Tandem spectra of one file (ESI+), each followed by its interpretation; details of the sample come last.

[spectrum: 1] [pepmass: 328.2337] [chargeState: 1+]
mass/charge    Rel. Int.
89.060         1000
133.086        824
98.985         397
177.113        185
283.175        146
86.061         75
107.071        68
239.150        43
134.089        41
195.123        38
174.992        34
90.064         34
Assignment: Ion formula probably C14H34NO7+. It comes off at 155 s.
Possible structures for C14H30O7 [M+NH4]+ (probability): CCOCCOCCOCCOCCOCCOCCO 25% | 2-[2-[2-[2-(2,2-diethoxyethoxy)ethoxy]ethoxy]ethoxy]ethanol, CCOC(COCCOCCOCCOCCO)OCC 4% | something else 71%
Annotated peaks: m/z 283.175 C12H27O7+ | m/z 239.150 C10H23O6+ | m/z 177.113 C8H17O4+ | m/z 133.086 C6H13O3+ | m/z 107.071 C4H11O3+ | m/z 89.060 C4H9O2+

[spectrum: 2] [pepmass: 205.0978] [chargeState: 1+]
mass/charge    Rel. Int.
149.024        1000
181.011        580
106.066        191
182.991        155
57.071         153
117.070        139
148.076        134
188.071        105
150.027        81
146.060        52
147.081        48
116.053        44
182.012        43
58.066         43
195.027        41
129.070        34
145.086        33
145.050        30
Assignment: Likely formula C11H12N2O2 ([M+H]+, ion C11H13N2O2+). Some main peaks are unassigned, so the spectrum may be mixed. It comes off at 156 s.

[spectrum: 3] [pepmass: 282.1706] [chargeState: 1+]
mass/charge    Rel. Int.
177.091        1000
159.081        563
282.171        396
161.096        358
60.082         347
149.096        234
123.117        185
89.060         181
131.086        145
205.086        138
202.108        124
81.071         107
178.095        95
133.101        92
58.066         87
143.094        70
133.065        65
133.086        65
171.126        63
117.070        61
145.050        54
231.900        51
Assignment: Ion formula probably C15H24NO4+. It comes off at 159 s.
Annotated peaks: m/z 282.171 C15H24NO4+ (precursor) | m/z 205.086 C12H13O3+ | m/z 202.108 C9H16NO4+ | m/z 177.091 C11H13O2+ | m/z 161.096 C11H13O+ | m/z 149.096 C10H13O+ | m/z 145.050 C6H9O4+ | m/z 133.101 C10H13+ | m/z 133.065 C9H9O+ | m/z 131.086 C10H11+ | m/z 123.117 C9H15+ | m/z 117.070 C9H9+ | m/z 81.071 C6H9+

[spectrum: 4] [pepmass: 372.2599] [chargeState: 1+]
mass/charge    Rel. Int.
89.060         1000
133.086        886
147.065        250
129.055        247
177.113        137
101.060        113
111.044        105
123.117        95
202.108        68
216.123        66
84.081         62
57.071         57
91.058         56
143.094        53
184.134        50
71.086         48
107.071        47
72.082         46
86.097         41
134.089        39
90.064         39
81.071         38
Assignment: Likely formula C16H34O8 ([M+NH4]+, ion C16H38NO8+). This scan alone may not settle the call. It comes off at 159 s.
Possible structures for C16H34O8 [M+NH4]+ (probability): CCOCCOCCOCCOCCOCCOCCOCCO 29% | something else 71%
Annotated peaks: m/z 202.108 C9H16NO4+ | m/z 184.134 C10H18NO2+ | m/z 177.113 C8H17O4+ | m/z 147.065 C6H11O4+ | m/z 133.086 C6H13O3+ | m/z 129.055 C6H9O3+ | m/z 123.117 C9H15+ | m/z 111.044 C6H7O2+ | m/z 107.071 C4H11O3+ | m/z 101.060 C5H9O2+ | m/z 89.060 C4H9O2+ | m/z 71.086 C5H11+ | m/z 57.071 C4H9+

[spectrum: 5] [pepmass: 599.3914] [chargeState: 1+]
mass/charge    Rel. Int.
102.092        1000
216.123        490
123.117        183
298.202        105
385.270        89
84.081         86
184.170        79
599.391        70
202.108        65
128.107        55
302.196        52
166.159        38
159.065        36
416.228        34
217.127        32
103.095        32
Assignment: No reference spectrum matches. Formula candidates: C31H55N2O9+ 0.18. Small ions: 123.117 C9H15+, 102.092 C5H12NO+, 84.081 C5H10N+. It comes off at 161 s.

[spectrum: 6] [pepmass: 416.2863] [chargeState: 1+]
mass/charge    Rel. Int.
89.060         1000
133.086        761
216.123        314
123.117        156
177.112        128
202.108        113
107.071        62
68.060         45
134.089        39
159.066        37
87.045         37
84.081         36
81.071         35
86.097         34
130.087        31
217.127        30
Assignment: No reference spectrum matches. Formula: undetermined. Small ions: 123.117 C9H15+, 107.071 C4H11O3+, 89.060 C4H9O2+. It comes off at 162 s.

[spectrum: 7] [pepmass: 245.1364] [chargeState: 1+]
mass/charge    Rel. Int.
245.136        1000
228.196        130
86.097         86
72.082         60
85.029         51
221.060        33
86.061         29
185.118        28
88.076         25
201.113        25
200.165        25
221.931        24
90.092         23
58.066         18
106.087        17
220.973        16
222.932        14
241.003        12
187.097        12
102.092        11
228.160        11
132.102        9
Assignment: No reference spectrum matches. Formula: undetermined. Small ions: 106.087 C4H12NO2+, 102.092 C5H12NO+, 90.092 C4H12NO+, 88.076 C4H10NO+, 86.097 C5H12N+, 86.061 C4H8NO+, 72.082 C4H10N+, 58.066 C3H8N+. It comes off at 163 s.

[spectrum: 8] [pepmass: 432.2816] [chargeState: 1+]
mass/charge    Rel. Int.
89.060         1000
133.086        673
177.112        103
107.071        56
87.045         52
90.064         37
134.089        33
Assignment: [M+NH4]+ of C18H38O10, probably Nonaethylene glycol, OCCOCCOCCOCCOCCOCCOCCOCCOCCO. Likely class: Organooxygen compounds. It comes off at 164 s.
Possible structures for C18H38O10 [M+NH4]+ (probability): Nonaethylene glycol, OCCOCCOCCOCCOCCOCCOCCOCCOCCO 86% | something else 14%
Annotated peaks: m/z 177.112 C8H17O4+ (piece *CCOCCOCCOCCO) | m/z 133.086 C6H13O3+ (piece *CCOCCOCCO) | m/z 107.071 C4H11O3+ (piece *OCCOCCO) | m/z 89.060 C4H9O2+ (piece *CCOCCO) | m/z 87.045 C4H7O2+

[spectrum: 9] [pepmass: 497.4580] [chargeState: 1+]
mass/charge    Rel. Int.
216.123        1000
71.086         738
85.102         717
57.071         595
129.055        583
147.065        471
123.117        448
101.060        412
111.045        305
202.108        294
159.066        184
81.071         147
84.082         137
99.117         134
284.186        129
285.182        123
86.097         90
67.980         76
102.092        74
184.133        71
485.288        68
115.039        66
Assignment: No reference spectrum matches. Formula: undetermined. Small ions: 123.117 C9H15+, 115.039 C5H7O3+, 111.045 C6H7O2+, 102.092 C5H12NO+, 101.060 C5H9O2+, 99.117 C7H15+, 86.097 C5H12N+, 85.102 C6H13+, 84.082 C5H10N+, 81.071 C6H9+, 71.086 C5H11+, 57.071 C4H9+. It comes off at 167 s.

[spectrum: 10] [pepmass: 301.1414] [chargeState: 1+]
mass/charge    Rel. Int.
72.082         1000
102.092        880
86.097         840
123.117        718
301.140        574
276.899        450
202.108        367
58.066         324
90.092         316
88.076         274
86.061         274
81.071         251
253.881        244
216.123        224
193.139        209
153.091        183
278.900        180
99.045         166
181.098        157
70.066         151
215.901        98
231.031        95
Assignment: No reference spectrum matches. Formula: undetermined. Small ions: 123.117 C9H15+, 102.092 C5H12NO+, 99.045 C5H7O2+, 90.092 C4H12NO+, 88.076 C4H10NO+, 86.097 C5H12N+, 86.061 C4H8NO+, 81.071 C6H9+, 72.082 C4H10N+, 70.066 C4H8N+, 58.066 C3H8N+. It comes off at 168 s.

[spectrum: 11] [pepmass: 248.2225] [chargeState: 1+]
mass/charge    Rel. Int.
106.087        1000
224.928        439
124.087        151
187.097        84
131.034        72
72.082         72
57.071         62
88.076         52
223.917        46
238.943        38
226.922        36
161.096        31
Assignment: Likely formula C13H29NO3 ([M+H]+, ion C13H30NO3+). This scan alone may not settle the call. It comes off at 169 s.
Annotated peaks: m/z 106.087 C4H12NO2+ | m/z 88.076 C4H10NO+ | m/z 72.082 C4H10N+ | m/z 57.071 C4H9+

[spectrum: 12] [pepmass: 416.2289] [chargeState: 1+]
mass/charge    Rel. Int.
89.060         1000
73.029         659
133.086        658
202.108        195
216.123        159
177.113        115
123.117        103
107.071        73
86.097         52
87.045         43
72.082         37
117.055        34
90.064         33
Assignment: Likely formula C20H33NO8 ([M+H]+, ion C20H34NO8+). This scan alone may not settle the call. It comes off at 170 s.
Annotated peaks: m/z 216.123 C10H18NO4+ | m/z 202.108 C9H16NO4+ | m/z 177.113 C8H17O4+ | m/z 133.086 C6H13O3+ | m/z 123.117 C9H15+ | m/z 107.071 C4H11O3+ | m/z 89.060 C4H9O2+ | m/z 87.045 C4H7O2+ | m/z 86.097 C5H12N+ | m/z 73.029 C3H5O2+

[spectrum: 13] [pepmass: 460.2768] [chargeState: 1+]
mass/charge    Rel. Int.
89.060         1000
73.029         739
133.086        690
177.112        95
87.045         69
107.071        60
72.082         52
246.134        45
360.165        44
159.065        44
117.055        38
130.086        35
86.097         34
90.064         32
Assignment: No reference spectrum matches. Formula: undetermined. Small ions: 107.071 C4H11O3+, 89.060 C4H9O2+, 87.045 C4H7O2+, 73.029 C3H5O2+, 72.082 C4H10N+. It comes off at 174 s.

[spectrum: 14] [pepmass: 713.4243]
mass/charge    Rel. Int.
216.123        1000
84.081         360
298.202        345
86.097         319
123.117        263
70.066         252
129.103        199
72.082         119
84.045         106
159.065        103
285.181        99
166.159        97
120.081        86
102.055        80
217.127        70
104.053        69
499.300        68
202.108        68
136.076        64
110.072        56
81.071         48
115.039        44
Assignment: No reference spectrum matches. Formula: undetermined. Small ions: 166.159 C11H20N+, 123.117 C9H15+, 120.081 C8H10N+, 102.055 C4H8NO2+, 86.097 C5H12N+, 84.081 C5H10N+, 84.045 C4H6NO+, 72.082 C4H10N+, 70.066 C4H8N+. It comes off at 174 s.

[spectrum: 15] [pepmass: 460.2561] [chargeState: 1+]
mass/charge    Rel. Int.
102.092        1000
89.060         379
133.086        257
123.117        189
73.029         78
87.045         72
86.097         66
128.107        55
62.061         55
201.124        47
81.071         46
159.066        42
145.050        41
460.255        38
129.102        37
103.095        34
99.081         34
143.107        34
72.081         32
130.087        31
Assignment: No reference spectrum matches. Formula candidates: C22H38NO9+ 0.16. Small ions: 123.117 C9H15+, 102.092 C5H12NO+, 89.060 C4H9O2+, 87.045 C4H7O2+, 86.097 C5H12N+, 73.029 C3H5O2+, 62.061 C2H8NO+. It comes off at 177 s.

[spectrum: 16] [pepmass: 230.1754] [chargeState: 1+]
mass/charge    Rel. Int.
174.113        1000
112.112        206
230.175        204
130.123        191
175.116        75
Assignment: [M+H]+ of C12H23NO3, probably Icaridin, CCC(C)OC(=O)N1CCCCC1CCO. It comes off at 181 s.
Possible structures for C12H23NO3 [M+H]+ (probability): Icaridin, CCC(C)OC(=O)N1CCCCC1CCO 81% | something else 19%
Annotated peaks: m/z 230.175 C12H24NO3+ (precursor) | m/z 174.113 C8H16NO3+ (piece *OC(=O)N1CCCCC1CCO) | m/z 130.123 C7H16NO+ (piece *N1CCCCC1CCO) | m/z 112.112 C7H14N+

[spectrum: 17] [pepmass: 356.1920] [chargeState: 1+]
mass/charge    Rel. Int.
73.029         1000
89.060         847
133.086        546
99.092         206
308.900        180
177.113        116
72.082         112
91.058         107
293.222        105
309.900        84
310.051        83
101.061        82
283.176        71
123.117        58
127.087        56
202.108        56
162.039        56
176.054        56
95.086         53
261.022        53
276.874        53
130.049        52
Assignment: Likely formula C14H26O9 ([M+NH4]+, ion C14H30NO9+). It comes off at 181 s.
Possible structures for C14H26O9 [M+NH4]+ (probability): O=C(O)CCOCCOCCOCCOCCOCCC(=O)O 43% | something else 57%
Annotated peaks: m/z 283.176 C12H27O7+ | m/z 177.113 C8H17O4+ | m/z 133.086 C6H13O3+ | m/z 123.117 C9H15+ | m/z 101.061 C5H9O2+ | m/z 95.086 C7H11+ | m/z 89.060 C4H9O2+ | m/z 73.029 C3H5O2+

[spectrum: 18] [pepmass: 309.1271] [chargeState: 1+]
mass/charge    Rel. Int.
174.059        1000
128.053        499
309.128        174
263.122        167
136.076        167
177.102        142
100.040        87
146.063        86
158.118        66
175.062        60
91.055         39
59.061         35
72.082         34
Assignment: [M+H]+ of C15H20N2O3S, probably benzylpenilloic acid, CC1(C)SC(CNC(=O)Cc2ccccc2)NC1C(=O)O. Likely class: Carboxylic acids and derivatives. It comes off at 182 s.
Possible structures for C15H20N2O3S [M+H]+ (probability): benzylpenilloic acid, CC1(C)SC(CNC(=O)Cc2ccccc2)NC1C(=O)O 76% | something else 24%
Annotated peaks: m/z 309.128 C15H21N2O3S+ (precursor) | m/z 263.122 C14H19N2OS+ | m/z 177.102 C10H13N2O+ | m/z 174.059 C7H12NO2S+ (piece *CC1NC(C(=O)O)C(C)(C)S1) | m/z 158.118 C8H16NO2+ | m/z 146.063 C6H12NOS+ | m/z 136.076 C8H10NO+ (piece *NC(=O)Cc1ccccc1) | m/z 128.053 C6H10NS+ | m/z 100.040 C4H6NO2+

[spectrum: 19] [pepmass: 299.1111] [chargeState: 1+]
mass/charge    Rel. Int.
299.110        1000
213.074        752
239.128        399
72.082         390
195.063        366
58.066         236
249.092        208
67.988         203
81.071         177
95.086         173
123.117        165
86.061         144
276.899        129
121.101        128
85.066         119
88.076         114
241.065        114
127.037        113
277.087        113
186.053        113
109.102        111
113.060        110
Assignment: Ion formula probably C12H20NaO7+. This spectrum alone may not be enough to confirm it. It comes off at 185 s.
Possible structures for C12H20O7 [M+Na]+ (probability): Triethyl citrate, CCOC(=O)CC(O)(CC(=O)OCC)C(=O)OCC 35% | CCOC(=O)C(O)C1CCC(C(O)C(=O)OCC)O1 3% | something else 62%
Annotated peaks: m/z 299.110 C12H20NaO7+ (precursor) | m/z 213.074 C8H14NaO5+ | m/z 195.063 C8H12NaO4+ | m/z 186.053 C8H10O5+• | m/z 127.037 C4H8NaO3+ | m/z 123.117 C9H15+ | m/z 121.101 C9H13+ | m/z 113.060 C6H9O2+ | m/z 109.102 C8H13+ | m/z 95.086 C7H11+ | m/z 85.066 C5H9O+ | m/z 81.071 C6H9+

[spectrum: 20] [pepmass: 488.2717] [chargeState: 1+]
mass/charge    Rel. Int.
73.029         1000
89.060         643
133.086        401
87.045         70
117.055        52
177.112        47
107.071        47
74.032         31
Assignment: Ion formula probably C20H42NO12+. It comes off at 187 s.
Possible structures for C20H38O12 [M+NH4]+ (probability): O=COCCOCCOCCOCCOCCOCCOCCOCCOCCOC=O (in silico) 12% | O=C(O)CCOCCOCCOCCOCCOCCOCCOCCOCCC(=O)O 7% | something else 81%
Annotated peaks: m/z 177.112 C8H17O4+ | m/z 133.086 C6H13O3+ | m/z 117.055 C5H9O3+ | m/z 107.071 C4H11O3+ | m/z 89.060 C4H9O2+ | m/z 87.045 C4H7O2+ | m/z 73.029 C3H5O2+

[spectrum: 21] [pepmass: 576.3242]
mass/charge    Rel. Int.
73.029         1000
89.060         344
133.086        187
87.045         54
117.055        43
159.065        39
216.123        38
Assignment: Likely formula C24H46O14 ([M+NH4]+, ion C24H50NO14+). Likely class: Carboxylic acids and derivatives. It comes off at 189 s.
Possible structures for C24H46O14 [M+NH4]+ (probability): O=COCCOCCOCCOCCOCCOCCOCCOCCOCCOCCOCCOC=O (in silico) 14% | O=C(O)CCOCCOCCOCCOCCOCCOCCOCCOCCOCCOCCC(=O)O 12% | something else 74%
Annotated peaks: m/z 133.086 C6H13O3+ | m/z 117.055 C5H9O3+ | m/z 89.060 C4H9O2+ | m/z 87.045 C4H7O2+ | m/z 73.029 C3H5O2+

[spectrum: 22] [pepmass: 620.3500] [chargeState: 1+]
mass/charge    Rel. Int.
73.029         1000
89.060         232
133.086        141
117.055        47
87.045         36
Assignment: Likely formula C26H50O15 ([M+NH4]+, ion C26H54NO15+). Likely class: Carboxylic acids and derivatives. It comes off at 189 s.
Possible structures for C26H50O15 [M+NH4]+ (probability): O=C(O)CCOCCOCCOCCOCCOCCOCCOCCOCCOCCOCCOCCC(=O)O 47% | something else 53%
Annotated peaks: m/z 133.086 C6H13O3+ | m/z 117.055 C5H9O3+ | m/z 89.060 C4H9O2+ | m/z 73.029 C3H5O2+

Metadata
Species: Mus musculus
Instrument: Q Exactive Plus
Material: cells
Strain: Neuro-2a
Treatment: acetamiprid
Project: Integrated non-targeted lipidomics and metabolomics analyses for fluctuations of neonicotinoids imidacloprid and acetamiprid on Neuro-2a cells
